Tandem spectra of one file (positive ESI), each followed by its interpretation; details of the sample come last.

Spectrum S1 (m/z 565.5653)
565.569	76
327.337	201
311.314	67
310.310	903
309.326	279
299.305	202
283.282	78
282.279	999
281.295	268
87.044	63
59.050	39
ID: Likely N-[2-(hexadecanoylamino)ethyl]octadecanamide, CCCCCCCCCCCCCCCCCC(=O)NCCNC(=O)CCCCCCCCCCCCCCC or a close isomer (C36H72N2O2, [M+H]+). Class: Fatty Acyls. It comes off at 344 s.
Candidates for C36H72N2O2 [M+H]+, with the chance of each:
- N-[2-(hexadecanoylamino)ethyl]octadecanamide, CCCCCCCCCCCCCCCCCC(=O)NCCNC(=O)CCCCCCCCCCCCCCC (0.73)
- none of these (0.27)
Peak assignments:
- 87.044 C4H7O2+
- 281.295 C18H37N2+
- 282.279 C18H36NO+
- 299.305 C18H39N2O+
- 309.326 C20H41N2+
- 310.310 C20H40NO+
- 327.337 C20H43N2O+
- 565.569 C36H73N2O2+ (precursor)

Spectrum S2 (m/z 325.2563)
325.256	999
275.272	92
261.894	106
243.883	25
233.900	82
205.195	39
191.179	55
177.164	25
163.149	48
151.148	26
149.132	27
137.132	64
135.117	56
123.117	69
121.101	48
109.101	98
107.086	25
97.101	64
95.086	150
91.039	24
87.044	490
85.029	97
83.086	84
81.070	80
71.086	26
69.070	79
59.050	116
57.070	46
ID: Small ions: 163.149 C12H19+, 151.148 C11H19+, 149.132 C11H17+, 137.132 C10H17+, 135.117 C10H15+, 123.117 C9H15+, 121.101 C9H13+, 109.101 C8H13+, 107.086 C8H11+, 97.101 C7H13+, 95.086 C7H11+, 87.044 C4H7O2+, 85.029 C4H5O2+, 83.086 C6H11+, 81.070 C6H9+, 71.086 C5H11+, 69.070 C5H9+, 59.050 C3H7O+, 57.070 C4H9+. It comes off at 342 s.

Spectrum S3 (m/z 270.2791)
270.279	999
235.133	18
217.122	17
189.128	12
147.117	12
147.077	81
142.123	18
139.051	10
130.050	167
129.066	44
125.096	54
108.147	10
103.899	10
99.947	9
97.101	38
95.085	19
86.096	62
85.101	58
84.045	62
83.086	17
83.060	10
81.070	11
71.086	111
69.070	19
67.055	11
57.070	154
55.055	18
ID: Ion C17H36NO+, likely [M+H]+ of C17H35NO; structure open. It comes off at 349 s.
Peak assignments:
- 55.055 C4H7+
- 57.070 C4H9+
- 67.055 C5H7+
- 69.070 C5H9+
- 71.086 C5H11+
- 81.070 C6H9+
- 83.086 C6H11+
- 85.101 C6H13+
- 86.096 C5H12N+
- 95.085 C7H11+
- 97.101 C7H13+
- 125.096 C8H13O+
- 142.123 C8H16NO+
- 270.279 C17H36NO+ (precursor)

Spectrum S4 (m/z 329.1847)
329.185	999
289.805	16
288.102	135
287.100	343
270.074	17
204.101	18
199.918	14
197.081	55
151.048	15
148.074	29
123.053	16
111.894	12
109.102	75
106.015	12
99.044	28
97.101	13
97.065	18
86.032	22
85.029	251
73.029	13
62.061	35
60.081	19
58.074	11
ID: Ion formula probably C17H26N2NaO3+. This ion alone may not settle the call. It comes off at 346 s.

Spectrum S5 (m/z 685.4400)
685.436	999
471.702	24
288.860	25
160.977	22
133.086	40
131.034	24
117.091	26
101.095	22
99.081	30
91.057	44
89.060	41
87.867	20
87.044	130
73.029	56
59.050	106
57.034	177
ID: Small ions: 133.086 C6H13O3+, 117.091 C6H13O2+, 99.081 C6H11O+, 89.060 C4H9O2+, 87.044 C4H7O2+, 73.029 C3H5O2+, 59.050 C3H7O+, 57.034 C3H5O+. It comes off at 354 s.

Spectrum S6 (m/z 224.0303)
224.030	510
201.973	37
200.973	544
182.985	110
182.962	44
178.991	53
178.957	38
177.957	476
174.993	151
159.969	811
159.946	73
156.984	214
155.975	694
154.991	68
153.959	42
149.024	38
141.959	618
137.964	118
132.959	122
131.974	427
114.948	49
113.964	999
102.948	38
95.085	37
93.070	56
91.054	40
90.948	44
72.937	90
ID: Likely inorganic or metal-containing ion. It comes off at 341 s.

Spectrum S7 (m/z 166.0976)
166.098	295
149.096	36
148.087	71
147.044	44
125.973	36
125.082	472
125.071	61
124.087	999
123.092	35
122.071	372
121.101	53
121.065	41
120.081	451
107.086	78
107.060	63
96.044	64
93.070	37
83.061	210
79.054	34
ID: Ion C8H12N3O+, likely [M+H]+ of C8H11N3O; structure open. It comes off at 355 s.
Candidates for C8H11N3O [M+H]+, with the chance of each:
- N-(2,5-dimethylpyrimidin-4-yl)acetamide, CC(=O)Nc1nc(C)ncc1C (in silico) (0.09)
- CC(=O)Nc1cnc(C)nc1C (in silico) (0.04)
- CC(=O)Nc1nc(C)cnc1C (in silico) (0.04)
- none of these (0.83)
Peak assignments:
- 83.061 C4H7N2+ loss of C4H5NO
- 96.044 C5H6NO+ loss of C3H6N2
- 107.060 C6H7N2+ loss of C2H5NO
- 122.071 C6H8N3+ loss of C2H4O
- 124.087 C6H10N3+ loss of C2H2O
- 125.071 C6H9N2O+ loss of C2H3N
- 148.087 C8H10N3+ loss of H2O
- 166.098 C8H12N3O+ (precursor)

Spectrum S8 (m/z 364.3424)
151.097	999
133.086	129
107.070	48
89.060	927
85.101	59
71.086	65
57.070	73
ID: [M+NH4]+ of C20H42O4; a weak lead is 2-[2-(2-tetradecoxyethoxy)ethoxy]ethanol, CCCCCCCCCCCCCCOCCOCCOCCO or something close to it. Class: Organooxygen compounds. It comes off at 343 s.
Candidates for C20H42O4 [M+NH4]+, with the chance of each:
- 2-[2-(2-tetradecoxyethoxy)ethoxy]ethanol, CCCCCCCCCCCCCCOCCOCCOCCO (0.60)
- none of these (0.40)
Peak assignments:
- 57.070 C4H9+
- 71.086 C5H11+
- 85.101 C6H13+
- 107.070 C4H11O3+
- 151.097 C6H15O4+

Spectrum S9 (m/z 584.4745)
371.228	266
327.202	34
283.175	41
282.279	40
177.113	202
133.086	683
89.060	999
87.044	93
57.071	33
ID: [M+NH4]+ of C30H62O9; a weak lead is CCCCCCCCCCCCCCOCCOCCOCCOCCOCCOCCOCCOCCO or something close to it. Class: Organooxygen compounds. It comes off at 340 s.
Candidates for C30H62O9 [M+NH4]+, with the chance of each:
- CCCCCCCCCCCCCCOCCOCCOCCOCCOCCOCCOCCOCCO (0.59)
- none of these (0.41)
Peak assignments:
- 87.044 C4H7O2+
- 89.060 C4H9O2+
- 133.086 C6H13O3+
- 177.113 C8H17O4+
- 282.279 C18H36NO+
- 283.175 C12H27O7+
- 371.228 C16H35O9+

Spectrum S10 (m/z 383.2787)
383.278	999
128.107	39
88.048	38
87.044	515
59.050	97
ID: Small ions: 128.107 C7H14NO+, 87.044 C4H7O2+, 59.050 C3H7O+. Tentative formulas, best first: C22H39O5+ (53% of fragment height). It comes off at 343 s.

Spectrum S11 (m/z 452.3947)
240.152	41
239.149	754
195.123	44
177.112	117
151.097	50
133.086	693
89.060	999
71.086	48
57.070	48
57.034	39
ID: Likely CCCCCCCCCCCCCCOCCOCCOCCOCCOCCO or a close isomer (C24H50O6, [M+NH4]+). Class: Organooxygen compounds. It comes off at 342 s.
Candidates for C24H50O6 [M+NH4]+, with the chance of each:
- CCCCCCCCCCCCCCOCCOCCOCCOCCOCCO (0.75)
- none of these (0.25)
Peak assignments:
- 57.070 C4H9+
- 71.086 C5H11+
- 151.097 C6H15O4+
- 195.123 C8H19O5+
- 239.149 C10H23O6+

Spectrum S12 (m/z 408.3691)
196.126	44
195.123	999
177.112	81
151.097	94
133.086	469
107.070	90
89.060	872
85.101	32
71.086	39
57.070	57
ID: [M+NH4]+ of C22H46O5; a weak lead is 2-[2-[2-(2-tetradecoxyethoxy)ethoxy]ethoxy]ethanol, CCCCCCCCCCCCCCOCCOCCOCCOCCO or something close to it. Class: Organooxygen compounds. It comes off at 342 s.
Candidates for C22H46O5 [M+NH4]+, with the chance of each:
- 2-[2-[2-(2-tetradecoxyethoxy)ethoxy]ethoxy]ethanol, CCCCCCCCCCCCCCOCCOCCOCCOCCO (0.64)
- none of these (0.36)
Peak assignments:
- 57.070 C4H9+
- 107.070 C4H11O3+
- 151.097 C6H15O4+
- 195.123 C8H19O5+

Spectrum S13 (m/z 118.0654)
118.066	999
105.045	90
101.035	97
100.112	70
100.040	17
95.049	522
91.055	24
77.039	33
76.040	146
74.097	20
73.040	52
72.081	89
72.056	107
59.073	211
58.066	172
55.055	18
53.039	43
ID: The ion is C8H8N+. It comes off at 346 s.

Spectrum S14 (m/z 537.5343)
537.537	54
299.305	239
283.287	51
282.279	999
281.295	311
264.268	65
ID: [M+H]+ of C34H68N2O2; a weak lead is N-[2-(hexadecanoylamino)ethyl]hexadecanamide, CCCCCCCCCCCCCCCC(=O)NCCNC(=O)CCCCCCCCCCCCCCC or something close to it. Class: Fatty Acyls. It comes off at 345 s.
Candidates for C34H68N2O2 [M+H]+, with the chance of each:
- N-[2-(hexadecanoylamino)ethyl]hexadecanamide, CCCCCCCCCCCCCCCC(=O)NCCNC(=O)CCCCCCCCCCCCCCC (0.68)
- none of these (0.32)
Peak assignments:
- 264.268 C18H34N+
- 281.295 C18H37N2+
- 282.279 C18H36NO+
- 299.305 C18H39N2O+
- 537.537 C34H69N2O2+ (precursor)

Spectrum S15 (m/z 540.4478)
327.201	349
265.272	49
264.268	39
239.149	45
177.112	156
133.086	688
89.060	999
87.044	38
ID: [M+NH4]+ of C28H58O8; a weak lead is CCCCCCCCCCCCCCOCCOCCOCCOCCOCCOCCOCCO or something close to it. Class: Organooxygen compounds. It comes off at 341 s.
Candidates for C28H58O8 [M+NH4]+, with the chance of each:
- CCCCCCCCCCCCCCOCCOCCOCCOCCOCCOCCOCCO (0.60)
- none of these (0.40)
Peak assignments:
- 239.149 C10H23O6+
- 327.201 C14H31O8+

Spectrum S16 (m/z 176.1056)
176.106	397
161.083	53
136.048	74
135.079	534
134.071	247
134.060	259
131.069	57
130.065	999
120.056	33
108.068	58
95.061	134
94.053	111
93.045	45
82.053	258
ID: Ion formula probably C9H15NNaO+. This ion alone may not settle the call. Much of the strong signal is not assigned to this ion. It comes off at 348 s.

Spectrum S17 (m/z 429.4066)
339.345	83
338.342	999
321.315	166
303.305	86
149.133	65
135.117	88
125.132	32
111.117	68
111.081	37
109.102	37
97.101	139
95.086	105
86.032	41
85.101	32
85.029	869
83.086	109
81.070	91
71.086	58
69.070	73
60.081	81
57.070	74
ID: Ion formula probably C25H53N2O3+. This scan alone may not settle the call. It comes off at 349 s.
Peak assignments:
- 57.070 C4H9+
- 60.081 C3H10N+
- 69.070 C5H9+
- 71.086 C5H11+
- 81.070 C6H9+
- 83.086 C6H11+
- 85.029 C4H5O2+
- 95.086 C7H11+
- 97.101 C7H13+
- 111.117 C8H15+
- 135.117 C10H15+
- 149.133 C11H17+
- 303.305 C22H39+
- 321.315 C22H41O+
- 338.342 C22H44NO+ loss of C3H9NO2

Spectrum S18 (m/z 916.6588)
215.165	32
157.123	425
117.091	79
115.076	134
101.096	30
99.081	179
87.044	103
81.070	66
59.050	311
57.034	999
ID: [M+NH4]+ of C46H90O16; a weak lead is CCCCCCCCC=CCCCCCCCC(=O)OCCOCCOCCOCCOCCOCCOCCOCCOCCOCCOCCOCCOCCOCCO or something close to it. This scan alone may not settle the call. It comes off at 346 s.
Candidates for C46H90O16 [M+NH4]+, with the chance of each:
- CCCCCCCCC=CCCCCCCCC(=O)OCCOCCOCCOCCOCCOCCOCCOCCOCCOCCOCCOCCOCCOCCO (0.68)
- none of these (0.32)
Peak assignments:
- 57.034 C3H5O+
- 59.050 C3H7O+
- 81.070 C6H9+
- 87.044 C4H7O2+
- 99.081 C6H11O+
- 115.076 C6H11O2+
- 117.091 C6H13O2+
- 157.123 C9H17O2+

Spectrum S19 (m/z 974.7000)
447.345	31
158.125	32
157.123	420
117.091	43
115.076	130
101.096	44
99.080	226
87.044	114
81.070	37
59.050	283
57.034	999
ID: Small ions: 157.123 C9H17O2+, 115.076 C6H11O2+, 99.080 C6H11O+, 87.044 C4H7O2+, 59.050 C3H7O+, 57.034 C3H5O+. It comes off at 350 s.

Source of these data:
Sample origin: Homo sapiens
MS platform: Q Exactive
Extract: methanol
Clinical group: healthy
Material: urine
Method: C18 positive ESI, Q Exactive
Project: Amerindians UrbanizationGradient
Tags: feces, urine, skin, urban
